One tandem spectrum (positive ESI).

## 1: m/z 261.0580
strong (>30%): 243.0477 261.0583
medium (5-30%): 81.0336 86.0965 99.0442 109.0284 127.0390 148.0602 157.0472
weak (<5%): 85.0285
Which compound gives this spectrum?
Mass differences fit H2O to 243.0477. Fragments with one fitting formula: 109.0284 C6H5O2+, 99.0442 C5H7O2+, 85.0285 C4H5O2+, 81.0336 C5H5O+. No formula scored well. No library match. RT = 137 s

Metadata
Organism: Solanum lycopersicum
MS platform: Q Exactive
Extract: methanol-water (1:1)
Material: Leaves
Method: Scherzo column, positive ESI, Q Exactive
Title: Tomato Endophyte Positive Mode
Tags: Tomato, Endophyte
